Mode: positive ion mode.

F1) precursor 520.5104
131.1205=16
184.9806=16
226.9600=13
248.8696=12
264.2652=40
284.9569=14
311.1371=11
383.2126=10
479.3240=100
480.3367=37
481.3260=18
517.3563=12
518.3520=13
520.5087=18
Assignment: The ion is C34H66NO2+. This scan alone may not settle the call. Much of the strong signal is not assigned to this ion. Observed at 10.0 min.

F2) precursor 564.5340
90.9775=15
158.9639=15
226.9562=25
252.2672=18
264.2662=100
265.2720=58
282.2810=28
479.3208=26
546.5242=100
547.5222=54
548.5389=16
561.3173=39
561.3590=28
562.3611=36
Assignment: The ion is C36H70NO3+. Much of the strong signal is not assigned to this ion. Observed at 10.0 min.

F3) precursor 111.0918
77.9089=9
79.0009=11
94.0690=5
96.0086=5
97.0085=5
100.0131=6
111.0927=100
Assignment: Ion formula probably C6H11N2+. Observed at 10.0 min.

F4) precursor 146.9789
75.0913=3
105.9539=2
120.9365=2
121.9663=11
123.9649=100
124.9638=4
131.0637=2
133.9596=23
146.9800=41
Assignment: Likely inorganic or metal-containing ion. Observed at 10.0 min.

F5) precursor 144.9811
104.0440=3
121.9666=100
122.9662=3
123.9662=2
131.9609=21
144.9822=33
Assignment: Likely inorganic or metal-containing ion. Observed at 10.1 min.

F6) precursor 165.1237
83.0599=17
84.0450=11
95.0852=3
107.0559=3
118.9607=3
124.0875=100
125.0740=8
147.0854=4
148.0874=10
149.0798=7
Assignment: Not annotated. Observed at 10.2 min.

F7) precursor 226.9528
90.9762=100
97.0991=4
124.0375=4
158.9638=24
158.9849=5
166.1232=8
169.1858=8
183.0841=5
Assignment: Probably not a sample metabolite as such: salt cluster ion, C3HO4F3Na3+. Observed at 10.2 min.

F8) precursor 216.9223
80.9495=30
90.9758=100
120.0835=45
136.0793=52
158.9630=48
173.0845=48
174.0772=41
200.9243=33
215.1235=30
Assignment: Ion formula probably C5H4Cl3O3+. This scan alone may not settle the call. Observed at 10.3 min.

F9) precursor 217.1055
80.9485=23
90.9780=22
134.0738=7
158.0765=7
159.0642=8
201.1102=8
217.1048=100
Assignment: Likely inorganic or metal-containing ion. This scan alone may not settle the call. Observed at 10.3 min.

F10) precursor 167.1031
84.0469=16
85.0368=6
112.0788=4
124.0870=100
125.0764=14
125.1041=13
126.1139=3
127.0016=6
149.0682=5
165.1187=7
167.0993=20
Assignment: Ion formula probably C6H11N6+. This scan alone may not settle the call. Observed at 10.4 min.

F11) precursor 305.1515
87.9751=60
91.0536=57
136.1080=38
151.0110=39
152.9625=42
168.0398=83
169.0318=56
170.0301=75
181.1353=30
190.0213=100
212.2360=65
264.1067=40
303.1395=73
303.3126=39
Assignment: Low-mass fragments fit 91.0536 C7H7+. Commonly read as 91.0536 (benzyl or tropylium), though other structures fit. Observed at 10.4 min.

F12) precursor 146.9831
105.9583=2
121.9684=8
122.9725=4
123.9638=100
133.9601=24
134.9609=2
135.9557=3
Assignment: Likely inorganic or metal-containing ion. Observed at 10.4 min.

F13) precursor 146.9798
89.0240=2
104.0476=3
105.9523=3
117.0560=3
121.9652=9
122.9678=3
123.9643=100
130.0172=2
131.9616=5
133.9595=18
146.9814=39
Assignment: Likely inorganic or metal-containing ion. Observed at 10.5 min.

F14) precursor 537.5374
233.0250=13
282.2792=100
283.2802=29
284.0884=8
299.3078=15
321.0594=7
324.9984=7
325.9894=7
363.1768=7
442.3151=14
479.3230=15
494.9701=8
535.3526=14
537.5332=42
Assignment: Ion formula probably C34H69N2O2+. This scan alone may not settle the call. Observed at 10.5 min.
Ranked candidates for C34H68N2O2 [M+H]+: N-[2-(hexadecanoylamino)ethyl]hexadecanamide, CCCCCCCCCCCCCCCC(=O)NCCNC(=O)CCCCCCCCCCCCCCC 28% | 2-hexyl-N-[2-(2-hexyldecanoylamino)ethyl]decanamide, CCCCCCCCC(CCCCCC)C(=O)NCCNC(=O)C(CCCCCC)CCCCCCCC 5% | none of these 67%
Assigned peaks: m/z 537.5332 precursor | m/z 299.3078 C18H39N2O+ | m/z 282.2792 C18H36NO+

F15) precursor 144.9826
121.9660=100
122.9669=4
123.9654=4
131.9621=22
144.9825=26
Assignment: Likely inorganic or metal-containing ion. Observed at 10.5 min.

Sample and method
Organism or sample type: Homo sapiens
Acquired on: maXis
Preparation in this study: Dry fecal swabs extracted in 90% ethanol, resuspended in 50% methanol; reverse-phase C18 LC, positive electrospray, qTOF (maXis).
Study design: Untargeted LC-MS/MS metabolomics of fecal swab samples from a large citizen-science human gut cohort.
Clinical group: unhealthy (not otherwise specified)
Extract: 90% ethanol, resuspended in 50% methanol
Material: feces
Data set: AmericanGut3K dataset
